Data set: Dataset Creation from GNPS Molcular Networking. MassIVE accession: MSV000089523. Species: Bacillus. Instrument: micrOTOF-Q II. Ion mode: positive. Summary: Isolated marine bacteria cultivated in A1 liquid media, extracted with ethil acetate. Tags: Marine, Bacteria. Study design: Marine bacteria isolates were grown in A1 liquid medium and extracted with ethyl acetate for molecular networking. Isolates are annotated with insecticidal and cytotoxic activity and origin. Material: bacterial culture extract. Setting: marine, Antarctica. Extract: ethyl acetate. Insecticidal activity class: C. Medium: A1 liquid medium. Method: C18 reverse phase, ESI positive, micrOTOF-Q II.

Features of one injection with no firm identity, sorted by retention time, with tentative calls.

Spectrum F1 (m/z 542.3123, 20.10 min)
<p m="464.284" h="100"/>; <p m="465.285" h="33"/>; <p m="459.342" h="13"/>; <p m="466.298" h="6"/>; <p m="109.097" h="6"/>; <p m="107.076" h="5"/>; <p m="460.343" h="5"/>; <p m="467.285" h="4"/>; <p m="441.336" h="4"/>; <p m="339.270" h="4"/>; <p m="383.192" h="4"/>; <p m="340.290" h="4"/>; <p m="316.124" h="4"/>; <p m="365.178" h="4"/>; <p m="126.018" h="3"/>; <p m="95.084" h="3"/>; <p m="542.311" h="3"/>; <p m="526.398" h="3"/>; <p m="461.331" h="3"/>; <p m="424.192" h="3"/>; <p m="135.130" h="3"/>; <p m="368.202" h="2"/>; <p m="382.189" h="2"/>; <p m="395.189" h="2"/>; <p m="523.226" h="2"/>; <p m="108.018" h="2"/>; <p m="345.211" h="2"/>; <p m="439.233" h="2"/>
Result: [M+H]+ of C28H47NO7S, probably CC(=O)OC1CCC2(C)C(C1)CC(O)C1C2CCC2(C)C(C(C)CCC(=O)NCCS(=O)(=O)O)CCC12. Confidence 0.71.
Structure candidates for C28H47NO7S [M+H]+, most likely first: CC(=O)OC1CCC2(C)C(C1)CC(O)C1C2CCC2(C)C(C(C)CCC(=O)NCCS(=O)(=O)O)CCC12 0.71; not listed 0.29
Peaks: 542.311 C28H48NO7S+ precursor; 466.298 C26H44NO4S+; 464.284 C26H42NO4S+

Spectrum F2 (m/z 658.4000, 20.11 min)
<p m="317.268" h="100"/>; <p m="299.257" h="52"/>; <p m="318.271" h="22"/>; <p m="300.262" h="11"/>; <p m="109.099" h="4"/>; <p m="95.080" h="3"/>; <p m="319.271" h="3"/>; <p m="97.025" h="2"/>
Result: Ion formula probably C30H60NO14+.
Peaks: 317.268 C18H37O4+; 299.257 C18H35O3+; 109.099 C8H13+

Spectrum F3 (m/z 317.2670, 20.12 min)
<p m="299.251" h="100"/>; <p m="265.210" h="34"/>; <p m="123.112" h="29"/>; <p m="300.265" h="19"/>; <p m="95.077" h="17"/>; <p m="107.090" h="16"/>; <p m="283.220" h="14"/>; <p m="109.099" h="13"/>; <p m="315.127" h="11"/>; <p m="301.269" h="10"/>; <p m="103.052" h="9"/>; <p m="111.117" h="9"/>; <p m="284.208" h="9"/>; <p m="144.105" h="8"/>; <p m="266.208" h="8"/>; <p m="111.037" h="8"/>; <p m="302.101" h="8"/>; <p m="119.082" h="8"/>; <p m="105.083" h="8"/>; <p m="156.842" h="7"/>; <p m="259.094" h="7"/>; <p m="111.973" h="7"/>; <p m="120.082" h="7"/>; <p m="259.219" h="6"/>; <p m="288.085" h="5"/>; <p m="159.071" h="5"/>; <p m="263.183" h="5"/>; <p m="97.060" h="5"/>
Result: Ion formula C18H37O4+; adduct and structure open. May be an in-source fragment. Much of the strong signal is not assigned to this ion.

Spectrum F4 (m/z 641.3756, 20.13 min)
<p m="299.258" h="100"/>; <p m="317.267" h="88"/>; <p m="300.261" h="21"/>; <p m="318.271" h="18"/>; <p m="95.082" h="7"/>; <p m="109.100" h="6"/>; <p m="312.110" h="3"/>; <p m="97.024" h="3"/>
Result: C30H57O14+; most likely C30H56O14 as [M+H]+. No structure assigned. Likely class: Glycerolipids. Confidence 0.98.
Peaks: 317.267 C18H37O4+; 299.258 C18H35O3+; 109.100 C8H13+

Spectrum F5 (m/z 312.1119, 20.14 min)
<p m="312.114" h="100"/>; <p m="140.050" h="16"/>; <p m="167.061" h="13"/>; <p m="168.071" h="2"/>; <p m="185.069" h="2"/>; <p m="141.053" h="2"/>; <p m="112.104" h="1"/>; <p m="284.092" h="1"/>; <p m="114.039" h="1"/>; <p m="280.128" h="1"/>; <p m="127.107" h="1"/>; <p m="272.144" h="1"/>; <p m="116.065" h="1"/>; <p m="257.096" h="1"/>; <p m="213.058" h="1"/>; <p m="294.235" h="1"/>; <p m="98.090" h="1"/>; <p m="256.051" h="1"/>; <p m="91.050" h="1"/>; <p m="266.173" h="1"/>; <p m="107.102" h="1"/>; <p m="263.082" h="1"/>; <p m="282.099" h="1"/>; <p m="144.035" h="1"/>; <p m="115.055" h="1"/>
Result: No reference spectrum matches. No formula scored well.

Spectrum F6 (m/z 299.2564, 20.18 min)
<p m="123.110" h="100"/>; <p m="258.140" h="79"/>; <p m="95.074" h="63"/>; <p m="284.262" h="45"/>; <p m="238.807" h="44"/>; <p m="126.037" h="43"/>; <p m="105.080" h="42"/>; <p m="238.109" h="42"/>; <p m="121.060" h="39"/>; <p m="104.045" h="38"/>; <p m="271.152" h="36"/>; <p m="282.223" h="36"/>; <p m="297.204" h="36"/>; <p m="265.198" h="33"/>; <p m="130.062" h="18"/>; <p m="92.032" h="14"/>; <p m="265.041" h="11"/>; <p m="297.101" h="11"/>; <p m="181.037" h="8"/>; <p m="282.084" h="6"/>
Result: Ion formula probably C18H35O3+. May be an in-source fragment. Much of the strong signal is not assigned to this ion.

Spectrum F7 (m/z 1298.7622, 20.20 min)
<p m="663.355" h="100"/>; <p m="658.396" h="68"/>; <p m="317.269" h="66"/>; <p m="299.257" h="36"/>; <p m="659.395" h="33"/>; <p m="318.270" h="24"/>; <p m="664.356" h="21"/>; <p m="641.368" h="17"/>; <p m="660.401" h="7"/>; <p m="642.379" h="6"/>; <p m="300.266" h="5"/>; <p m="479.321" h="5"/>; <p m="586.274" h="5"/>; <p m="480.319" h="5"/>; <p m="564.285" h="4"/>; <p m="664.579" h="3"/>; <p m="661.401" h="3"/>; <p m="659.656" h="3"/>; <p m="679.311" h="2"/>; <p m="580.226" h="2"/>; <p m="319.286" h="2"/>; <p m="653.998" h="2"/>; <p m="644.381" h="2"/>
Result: Ion formula C60H116NO28+; adduct and structure open. Another ion of the same compound would help confirm this. Much of the strong signal is not assigned to this ion.

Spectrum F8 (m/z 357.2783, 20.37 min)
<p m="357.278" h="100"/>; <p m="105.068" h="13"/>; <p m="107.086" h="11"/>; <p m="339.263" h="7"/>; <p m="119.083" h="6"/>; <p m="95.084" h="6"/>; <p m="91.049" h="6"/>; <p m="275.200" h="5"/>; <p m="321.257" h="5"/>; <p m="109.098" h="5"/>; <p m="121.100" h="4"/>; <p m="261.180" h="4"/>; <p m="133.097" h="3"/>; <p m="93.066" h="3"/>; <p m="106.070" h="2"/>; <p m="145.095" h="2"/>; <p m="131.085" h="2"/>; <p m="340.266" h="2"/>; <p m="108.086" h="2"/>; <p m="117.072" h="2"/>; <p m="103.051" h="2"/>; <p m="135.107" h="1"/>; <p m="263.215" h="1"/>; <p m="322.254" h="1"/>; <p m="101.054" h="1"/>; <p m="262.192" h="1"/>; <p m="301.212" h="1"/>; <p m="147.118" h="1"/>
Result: Ion formula probably C24H37O2+. Confidence 0.59.
Peaks: 357.278 C24H37O2+ precursor; 339.263 C24H35O+; 321.257 C24H33+; 301.212 C20H29O2+; 275.200 C18H27O2+; 147.118 C11H15+; 131.085 C10H11+; 121.100 C9H13+; 119.083 C9H11+; 107.086 C8H11+; 105.068 C8H9+; 95.084 C7H11+

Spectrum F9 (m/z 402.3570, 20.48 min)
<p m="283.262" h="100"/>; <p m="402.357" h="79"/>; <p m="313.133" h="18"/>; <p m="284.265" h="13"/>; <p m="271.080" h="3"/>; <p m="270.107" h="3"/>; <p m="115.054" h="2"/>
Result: [M]+ of C23H48NO4; a weak lead is 2-hexadecanoyloxyethyl-bis(2-hydroxyethyl)-methylazanium, CCCCCCCCCCCCCCCC(=O)OCC[N+](C)(CCO)CCO or something close to it. This scan alone may not settle the call. Confidence 0.64.
Structure candidates, most likely first: 2-hexadecanoyloxyethyl-bis(2-hydroxyethyl)-methylazanium, CCCCCCCCCCCCCCCC(=O)OCC[N+](C)(CCO)CCO as [M]+ 0.64; 2-[2-[2-(methylamino)ethoxy]ethoxy]ethyl hexadecanoate, CCCCCCCCCCCCCCCC(=O)OCCOCCOCCNC as [M+H]+ 0.03; not listed 0.33
Peaks: 402.357 C23H48NO4+ precursor; 283.262 C18H35O2+

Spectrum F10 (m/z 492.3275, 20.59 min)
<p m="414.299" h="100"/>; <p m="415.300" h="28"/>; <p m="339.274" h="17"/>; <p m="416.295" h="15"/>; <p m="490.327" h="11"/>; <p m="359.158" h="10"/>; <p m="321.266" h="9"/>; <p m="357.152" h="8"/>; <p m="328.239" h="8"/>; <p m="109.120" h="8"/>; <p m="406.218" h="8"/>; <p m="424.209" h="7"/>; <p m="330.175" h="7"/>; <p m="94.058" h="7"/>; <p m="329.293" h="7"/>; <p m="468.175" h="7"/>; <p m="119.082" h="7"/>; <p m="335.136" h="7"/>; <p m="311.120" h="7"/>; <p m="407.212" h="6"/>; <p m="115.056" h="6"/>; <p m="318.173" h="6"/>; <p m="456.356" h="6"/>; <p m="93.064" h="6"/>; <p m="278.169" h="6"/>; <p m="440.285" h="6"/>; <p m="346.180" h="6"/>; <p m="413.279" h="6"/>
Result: Ion formula probably C28H46NO6+. This scan alone may not settle the call. Confidence 0.74.
Peaks: 416.295 C22H42NO6+; 415.300 C23H43O6+; 414.299 C26H40NO3+; 406.218 C22H32NO6+

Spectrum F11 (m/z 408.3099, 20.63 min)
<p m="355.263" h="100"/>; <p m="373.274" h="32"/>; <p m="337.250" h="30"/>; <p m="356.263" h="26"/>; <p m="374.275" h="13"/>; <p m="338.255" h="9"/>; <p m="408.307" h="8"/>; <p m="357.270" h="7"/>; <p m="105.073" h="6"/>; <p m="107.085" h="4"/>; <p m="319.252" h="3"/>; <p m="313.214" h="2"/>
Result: C24H42NO4+; most likely C24H38O4 as [M+NH4]+. No structure assigned. Likely class: Steroids and steroid derivatives. Confidence 0.97.
Structure candidates for C24H38O4 [M+NH4]+, most likely first: 3a,7k-chenodeoxy-cholic-acid, CC(CCC(=O)O)C1CCC2C3C(=O)CC4CC(O)CCC4(C)C3CCC12C 0.30; 12alpha-hydroxy-3-oxo-5beta-cholan-24-oate, CC(CCC(=O)O)C1CCC2C3CCC4CC(=O)CCC4(C)C3CC(O)C12C 0.17; CC(CCC(=O)O)C1CCC2C3CC(=O)C4CC(O)CCC4(C)C3CCC12C 0.05; not listed 0.48
Peaks: 408.307 C24H42NO4+ precursor; 373.274 C24H37O3+; 355.263 C24H35O2+; 337.250 C24H33O+

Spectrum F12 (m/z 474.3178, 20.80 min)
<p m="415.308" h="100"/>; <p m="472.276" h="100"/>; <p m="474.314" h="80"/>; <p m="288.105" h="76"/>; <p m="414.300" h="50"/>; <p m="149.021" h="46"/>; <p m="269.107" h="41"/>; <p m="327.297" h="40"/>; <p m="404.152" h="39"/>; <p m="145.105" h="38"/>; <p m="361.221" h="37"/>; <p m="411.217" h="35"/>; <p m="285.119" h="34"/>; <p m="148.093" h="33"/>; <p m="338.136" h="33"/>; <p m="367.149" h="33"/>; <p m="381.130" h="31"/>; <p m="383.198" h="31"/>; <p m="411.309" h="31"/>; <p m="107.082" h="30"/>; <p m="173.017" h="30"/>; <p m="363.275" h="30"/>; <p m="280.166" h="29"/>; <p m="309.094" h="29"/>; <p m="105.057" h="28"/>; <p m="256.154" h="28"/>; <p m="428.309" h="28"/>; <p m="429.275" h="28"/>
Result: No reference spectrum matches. No formula scored well. Neutral losses: CH2O2 to 428.309.

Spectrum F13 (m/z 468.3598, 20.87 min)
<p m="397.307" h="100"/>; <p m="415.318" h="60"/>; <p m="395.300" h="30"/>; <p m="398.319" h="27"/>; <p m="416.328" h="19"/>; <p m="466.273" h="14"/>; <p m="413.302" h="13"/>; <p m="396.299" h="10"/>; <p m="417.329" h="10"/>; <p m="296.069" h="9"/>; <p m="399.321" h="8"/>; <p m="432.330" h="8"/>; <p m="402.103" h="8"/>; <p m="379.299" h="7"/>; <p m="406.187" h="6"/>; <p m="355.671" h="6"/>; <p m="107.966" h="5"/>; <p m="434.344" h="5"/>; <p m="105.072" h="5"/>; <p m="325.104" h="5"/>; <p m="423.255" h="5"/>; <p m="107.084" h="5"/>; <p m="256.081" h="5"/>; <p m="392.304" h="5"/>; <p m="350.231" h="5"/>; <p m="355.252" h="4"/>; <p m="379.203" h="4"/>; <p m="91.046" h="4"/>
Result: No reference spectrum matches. Formula candidates: C29H46N3O2+ (65% of fragment height).

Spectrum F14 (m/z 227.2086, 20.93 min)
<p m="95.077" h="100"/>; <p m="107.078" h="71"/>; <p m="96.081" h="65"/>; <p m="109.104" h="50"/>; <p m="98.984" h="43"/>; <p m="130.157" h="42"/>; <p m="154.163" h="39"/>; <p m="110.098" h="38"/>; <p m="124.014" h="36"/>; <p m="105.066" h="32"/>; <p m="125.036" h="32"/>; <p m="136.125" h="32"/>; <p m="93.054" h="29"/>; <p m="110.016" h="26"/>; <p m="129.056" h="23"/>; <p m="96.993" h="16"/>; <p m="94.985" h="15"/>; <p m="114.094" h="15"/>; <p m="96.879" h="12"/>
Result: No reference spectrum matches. No formula scored well. By mass alone: 130.157 C8H20N+.

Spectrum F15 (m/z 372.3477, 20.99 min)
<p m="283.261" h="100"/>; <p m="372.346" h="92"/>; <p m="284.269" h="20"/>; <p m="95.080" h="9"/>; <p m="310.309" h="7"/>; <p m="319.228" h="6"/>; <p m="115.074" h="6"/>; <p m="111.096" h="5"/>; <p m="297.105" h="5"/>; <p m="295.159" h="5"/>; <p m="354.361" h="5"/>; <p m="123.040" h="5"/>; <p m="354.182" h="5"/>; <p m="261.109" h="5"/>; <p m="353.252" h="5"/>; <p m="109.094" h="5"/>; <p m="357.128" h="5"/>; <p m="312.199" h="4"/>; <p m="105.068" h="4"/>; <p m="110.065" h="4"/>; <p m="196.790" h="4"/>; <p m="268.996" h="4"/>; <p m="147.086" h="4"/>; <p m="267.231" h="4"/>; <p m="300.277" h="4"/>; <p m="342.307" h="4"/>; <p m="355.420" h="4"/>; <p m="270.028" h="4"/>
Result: Ion formula probably C22H46NO3+. Confidence 0.76.
Peaks: 372.346 C22H46NO3+ precursor; 310.309 C20H40NO+; 283.261 C18H35O2+; 115.074 C6H11O2+; 105.068 C8H9+

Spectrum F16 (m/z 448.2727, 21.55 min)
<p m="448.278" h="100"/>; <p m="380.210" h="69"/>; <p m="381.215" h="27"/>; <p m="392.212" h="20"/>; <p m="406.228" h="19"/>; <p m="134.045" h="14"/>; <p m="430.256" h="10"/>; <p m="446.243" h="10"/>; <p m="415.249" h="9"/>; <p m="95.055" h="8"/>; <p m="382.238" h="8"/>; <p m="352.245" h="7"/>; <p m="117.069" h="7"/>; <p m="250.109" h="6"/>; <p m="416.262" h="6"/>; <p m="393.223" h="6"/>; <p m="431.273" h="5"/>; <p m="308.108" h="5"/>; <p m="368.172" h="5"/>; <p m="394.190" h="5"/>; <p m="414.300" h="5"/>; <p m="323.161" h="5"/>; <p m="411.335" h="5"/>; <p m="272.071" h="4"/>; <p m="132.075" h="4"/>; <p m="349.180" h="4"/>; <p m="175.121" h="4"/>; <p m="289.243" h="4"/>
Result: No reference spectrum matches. Formula candidates: C22H42NO6S+ (73% of fragment height). Neutral losses: H2O to 430.256, C5H8 to 380.210.

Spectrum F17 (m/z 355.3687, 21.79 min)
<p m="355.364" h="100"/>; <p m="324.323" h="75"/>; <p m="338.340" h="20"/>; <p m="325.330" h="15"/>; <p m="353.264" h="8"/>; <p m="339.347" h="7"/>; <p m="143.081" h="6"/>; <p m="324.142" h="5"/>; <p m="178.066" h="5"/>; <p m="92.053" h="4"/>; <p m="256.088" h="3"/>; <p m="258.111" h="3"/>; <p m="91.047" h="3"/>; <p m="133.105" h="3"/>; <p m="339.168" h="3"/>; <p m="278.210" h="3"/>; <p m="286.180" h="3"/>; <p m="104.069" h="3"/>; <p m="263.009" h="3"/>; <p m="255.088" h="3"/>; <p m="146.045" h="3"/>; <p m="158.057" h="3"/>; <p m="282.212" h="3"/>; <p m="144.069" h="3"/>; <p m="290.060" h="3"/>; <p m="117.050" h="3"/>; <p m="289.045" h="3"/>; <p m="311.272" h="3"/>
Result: Ion formula probably C22H47N2O+. Confidence 0.58.
Structure candidates for C22H46N2O [M+H]+, most likely first: N-[3-(methylamino)propyl]octadecanamide, CCCCCCCCCCCCCCCCCC(=O)NCCCNC 0.14; N-methyl-N-[2-(methylamino)ethyl]octadecanamide, CCCCCCCCCCCCCCCCCC(=O)N(C)CCNC 0.03; not listed 0.83
Peaks: 355.364 C22H47N2O+ precursor; 338.340 C22H44NO+; 324.323 C21H42NO+

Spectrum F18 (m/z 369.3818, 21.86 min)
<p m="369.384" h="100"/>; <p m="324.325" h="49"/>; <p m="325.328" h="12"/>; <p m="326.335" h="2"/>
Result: [M+H]+ of C23H48N2O; a weak lead is Stearamidopropyl dimethylamine, CCCCCCCCCCCCCCCCCC(=O)NCCCN(C)C or something close to it. This scan alone may not settle the call. Confidence 0.64.
Structure candidates for C23H48N2O [M+H]+, most likely first: Stearamidopropyl dimethylamine, CCCCCCCCCCCCCCCCCC(=O)NCCCN(C)C 0.64; not listed 0.36
Peaks: 369.384 C23H49N2O+ precursor; 324.325 C21H42NO+

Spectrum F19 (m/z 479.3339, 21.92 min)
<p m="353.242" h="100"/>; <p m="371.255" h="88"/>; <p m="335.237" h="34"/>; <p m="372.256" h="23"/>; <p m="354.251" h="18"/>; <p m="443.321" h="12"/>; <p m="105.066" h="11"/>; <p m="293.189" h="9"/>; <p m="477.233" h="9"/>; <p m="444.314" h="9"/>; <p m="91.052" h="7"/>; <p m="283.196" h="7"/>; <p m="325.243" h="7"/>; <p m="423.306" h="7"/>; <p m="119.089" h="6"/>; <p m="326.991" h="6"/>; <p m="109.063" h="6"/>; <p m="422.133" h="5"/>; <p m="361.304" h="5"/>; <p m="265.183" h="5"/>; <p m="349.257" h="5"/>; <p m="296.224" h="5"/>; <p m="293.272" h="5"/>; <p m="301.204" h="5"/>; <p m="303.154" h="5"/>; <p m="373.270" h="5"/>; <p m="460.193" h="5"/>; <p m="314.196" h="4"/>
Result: C28H47O6+; most likely C28H46O6 as [M+H]+. No structure assigned. Much of the strong signal is not assigned to this ion.
